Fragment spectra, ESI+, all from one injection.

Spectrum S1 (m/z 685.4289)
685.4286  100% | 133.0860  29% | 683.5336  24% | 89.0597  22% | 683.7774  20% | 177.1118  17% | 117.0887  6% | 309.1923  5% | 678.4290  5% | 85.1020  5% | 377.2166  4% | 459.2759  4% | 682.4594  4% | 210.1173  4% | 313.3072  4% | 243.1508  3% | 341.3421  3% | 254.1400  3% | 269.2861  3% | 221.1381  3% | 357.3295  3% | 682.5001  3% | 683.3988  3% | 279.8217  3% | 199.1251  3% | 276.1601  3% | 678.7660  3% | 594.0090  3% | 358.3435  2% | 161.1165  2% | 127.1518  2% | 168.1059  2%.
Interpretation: Small ions: 89.0597 C4H9O2+. Often a marker: 89.0597 (polyethylene glycol unit); isomers are possible. tR 462 s.

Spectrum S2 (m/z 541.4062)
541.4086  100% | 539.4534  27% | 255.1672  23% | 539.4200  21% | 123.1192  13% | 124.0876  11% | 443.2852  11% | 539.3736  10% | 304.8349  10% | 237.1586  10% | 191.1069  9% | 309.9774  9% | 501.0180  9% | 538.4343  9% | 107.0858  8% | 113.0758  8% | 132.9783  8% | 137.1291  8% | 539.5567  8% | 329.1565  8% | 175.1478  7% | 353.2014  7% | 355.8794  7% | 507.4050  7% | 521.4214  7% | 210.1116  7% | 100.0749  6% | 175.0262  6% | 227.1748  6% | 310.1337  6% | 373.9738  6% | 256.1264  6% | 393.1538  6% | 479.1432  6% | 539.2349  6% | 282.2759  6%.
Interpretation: Small ions: 107.0858 C8H11+. tR 515 s.

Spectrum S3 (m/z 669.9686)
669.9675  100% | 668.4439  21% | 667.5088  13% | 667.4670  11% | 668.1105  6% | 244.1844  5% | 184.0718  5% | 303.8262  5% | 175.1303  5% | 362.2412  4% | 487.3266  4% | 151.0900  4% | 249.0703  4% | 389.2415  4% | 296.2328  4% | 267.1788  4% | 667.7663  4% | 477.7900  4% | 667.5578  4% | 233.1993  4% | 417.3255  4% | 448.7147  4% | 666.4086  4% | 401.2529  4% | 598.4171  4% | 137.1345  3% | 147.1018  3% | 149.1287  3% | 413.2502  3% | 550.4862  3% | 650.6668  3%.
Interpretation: Small ions: 149.1287 C6H17N2O2+, 147.1018 C7H15O3+. tR 526 s.

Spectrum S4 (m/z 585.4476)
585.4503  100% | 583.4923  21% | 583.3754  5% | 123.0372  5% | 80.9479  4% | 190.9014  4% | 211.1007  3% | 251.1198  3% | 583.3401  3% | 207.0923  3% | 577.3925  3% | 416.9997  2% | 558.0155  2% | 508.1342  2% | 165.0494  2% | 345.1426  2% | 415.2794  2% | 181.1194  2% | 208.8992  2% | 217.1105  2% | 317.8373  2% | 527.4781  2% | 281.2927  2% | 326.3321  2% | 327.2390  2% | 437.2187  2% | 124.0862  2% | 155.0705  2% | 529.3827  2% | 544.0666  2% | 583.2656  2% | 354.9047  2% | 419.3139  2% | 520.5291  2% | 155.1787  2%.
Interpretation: Small ions: 155.1787 C11H23+, 155.0705 C8H11O3+, 124.0862 C6H10N3+. tR 586 s.
